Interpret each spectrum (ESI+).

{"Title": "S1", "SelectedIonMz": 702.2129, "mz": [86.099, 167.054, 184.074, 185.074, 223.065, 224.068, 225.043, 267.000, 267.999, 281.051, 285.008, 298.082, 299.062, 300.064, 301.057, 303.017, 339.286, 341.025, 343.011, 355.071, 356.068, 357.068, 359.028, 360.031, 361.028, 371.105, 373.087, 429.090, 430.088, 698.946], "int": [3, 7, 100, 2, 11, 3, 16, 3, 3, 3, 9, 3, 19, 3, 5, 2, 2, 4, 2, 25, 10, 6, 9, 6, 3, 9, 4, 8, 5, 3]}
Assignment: Reads as siloxane background ion. (p = 0.95). RT 9.5 min.

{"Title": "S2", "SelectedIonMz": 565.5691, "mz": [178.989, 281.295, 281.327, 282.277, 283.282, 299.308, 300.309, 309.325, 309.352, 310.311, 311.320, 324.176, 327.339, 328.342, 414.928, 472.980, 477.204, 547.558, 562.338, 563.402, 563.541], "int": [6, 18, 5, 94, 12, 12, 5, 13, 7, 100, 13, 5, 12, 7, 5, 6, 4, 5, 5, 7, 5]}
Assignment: [M+H]+ of C36H72N2O2; probably N-[2-(hexadecanoylamino)ethyl]octadecanamide, CCCCCCCCCCCCCCCCCC(=O)NCCNC(=O)CCCCCCCCCCCCCCC or a near isomer. Likely class: Fatty Acyls. A better scan would help confirm this. (p = 0.74). RT 9.9 min.
Ranked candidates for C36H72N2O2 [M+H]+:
- N-[2-(hexadecanoylamino)ethyl]octadecanamide, CCCCCCCCCCCCCCCCCC(=O)NCCNC(=O)CCCCCCCCCCCCCCC, p=74%
- other, p=26%
Peak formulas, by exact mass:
- m/z 281.295 C18H37N2+
- m/z 309.325 C20H41N2+
- m/z 309.352 C22H45+
- m/z 310.311 C20H40NO+
- m/z 547.558 C36H71N2O+ loss of H2O

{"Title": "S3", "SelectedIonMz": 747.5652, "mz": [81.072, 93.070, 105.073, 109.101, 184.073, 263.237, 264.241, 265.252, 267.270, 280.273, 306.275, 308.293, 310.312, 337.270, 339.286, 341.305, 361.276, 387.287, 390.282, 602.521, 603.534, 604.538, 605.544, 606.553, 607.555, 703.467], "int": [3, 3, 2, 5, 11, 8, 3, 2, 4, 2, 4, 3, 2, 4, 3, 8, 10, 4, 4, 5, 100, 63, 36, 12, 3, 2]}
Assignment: Ion formula probably C40H80N2O8P+. A better scan would help confirm this. (p = 0.69). RT 9.6 min.
Peak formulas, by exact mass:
- m/z 109.101 C8H13+
- m/z 184.073 C5H15NO4P+
- m/z 263.237 C18H31O+
- m/z 337.270 C16H37N2O5+
- m/z 341.305 C21H41O3+

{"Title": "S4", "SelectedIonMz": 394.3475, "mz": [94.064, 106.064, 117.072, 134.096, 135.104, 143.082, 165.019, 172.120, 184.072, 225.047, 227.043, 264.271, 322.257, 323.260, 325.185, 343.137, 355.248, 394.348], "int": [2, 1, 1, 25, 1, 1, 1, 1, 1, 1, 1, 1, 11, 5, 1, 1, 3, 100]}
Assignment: [M+H]+ of C28H43N; probably DODPA, CC(C)(C)CC(C)(C)c1ccc(Nc2ccc(C(C)(C)CC(C)(C)C)cc2)cc1 or a near isomer. Likely class: Benzene and substituted derivatives. A better scan would help confirm this. (p = 0.76). RT 9.9 min.
Ranked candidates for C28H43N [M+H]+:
- DODPA, CC(C)(C)CC(C)(C)c1ccc(Nc2ccc(C(C)(C)CC(C)(C)C)cc2)cc1, p=43%
- CCCCCC(C)(C)c1ccc(Nc2ccc(C(C)(C)CCCCC)cc2)cc1, p=12%
- CCC(C)(C)C(C)(C)c1ccc(Nc2ccc(C(C)(C)C(C)(C)CC)cc2)cc1, p=4%
- CCCC(C)C(C)(C)c1ccc(Nc2ccc(C(C)(C)C(C)CCC)cc2)cc1, p=3%
- other, p=38%
Peak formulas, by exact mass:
- m/z 94.064 C6H8N+
- m/z 134.096 C9H12N+
- m/z 394.348 C28H44N+ (precursor)

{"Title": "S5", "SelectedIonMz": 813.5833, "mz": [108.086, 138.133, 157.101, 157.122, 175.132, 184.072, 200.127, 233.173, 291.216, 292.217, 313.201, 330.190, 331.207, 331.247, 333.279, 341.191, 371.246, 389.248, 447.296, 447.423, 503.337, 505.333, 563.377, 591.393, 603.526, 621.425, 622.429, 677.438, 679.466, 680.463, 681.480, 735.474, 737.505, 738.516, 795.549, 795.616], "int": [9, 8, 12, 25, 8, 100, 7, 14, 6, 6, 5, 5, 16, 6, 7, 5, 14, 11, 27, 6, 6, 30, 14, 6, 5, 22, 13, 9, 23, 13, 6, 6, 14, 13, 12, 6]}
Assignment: Fragments with one fitting formula: 157.122 C9H17O2+, 157.101 C12H13+. RT 9.8 min.

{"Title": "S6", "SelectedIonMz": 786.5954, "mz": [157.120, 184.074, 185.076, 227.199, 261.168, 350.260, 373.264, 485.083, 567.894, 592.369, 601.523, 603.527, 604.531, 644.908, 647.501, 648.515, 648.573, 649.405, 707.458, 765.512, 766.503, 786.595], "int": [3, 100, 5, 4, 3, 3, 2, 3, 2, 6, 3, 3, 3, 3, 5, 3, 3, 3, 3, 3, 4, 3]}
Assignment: Ion formula probably C44H85NO8P+. Likely class: Glycerophospholipids. (p = 0.89). RT 9.9 min.
Peak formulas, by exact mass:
- m/z 184.074 C5H15NO4P+
- m/z 647.501 C36H72O7P+ loss of C8H13NO
- m/z 786.595 C44H85NO8P+ (precursor)

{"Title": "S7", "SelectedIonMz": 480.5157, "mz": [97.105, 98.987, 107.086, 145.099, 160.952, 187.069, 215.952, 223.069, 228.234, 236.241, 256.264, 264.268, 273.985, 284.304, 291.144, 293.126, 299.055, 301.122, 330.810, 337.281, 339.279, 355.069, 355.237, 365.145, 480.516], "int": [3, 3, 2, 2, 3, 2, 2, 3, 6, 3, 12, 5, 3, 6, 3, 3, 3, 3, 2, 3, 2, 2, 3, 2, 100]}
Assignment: Ion formula probably C32H66NO+. A better scan would help confirm this. RT 9.7 min.

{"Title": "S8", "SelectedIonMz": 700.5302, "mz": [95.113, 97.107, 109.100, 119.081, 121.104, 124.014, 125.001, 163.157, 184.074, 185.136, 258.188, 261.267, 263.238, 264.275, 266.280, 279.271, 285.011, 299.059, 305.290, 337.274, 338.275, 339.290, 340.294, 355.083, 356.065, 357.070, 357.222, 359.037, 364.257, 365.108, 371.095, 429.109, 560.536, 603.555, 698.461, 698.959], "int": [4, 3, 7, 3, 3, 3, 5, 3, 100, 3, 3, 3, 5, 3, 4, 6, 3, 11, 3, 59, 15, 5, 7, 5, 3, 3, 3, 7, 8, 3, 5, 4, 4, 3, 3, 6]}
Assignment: Ion formula C39H75NO7P+; adduct and structure open. Likely class: Glycerophospholipids. A better scan would help confirm this. (p = 0.98). RT 9.7 min.
Peak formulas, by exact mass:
- m/z 125.001 C2H6O4P+
- m/z 184.074 C5H15NO4P+
- m/z 263.238 C18H31O+
- m/z 337.274 C21H37O3+
- m/z 339.290 C21H39O3+

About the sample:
Species: Homo sapiens
MS platform: maXis
Sample: material: breast milk; method: positive ESI, C18 RP-UPLC, maXis Impact, 5 uL injection; extract: methanol-water (4:1); clinical group: healthy
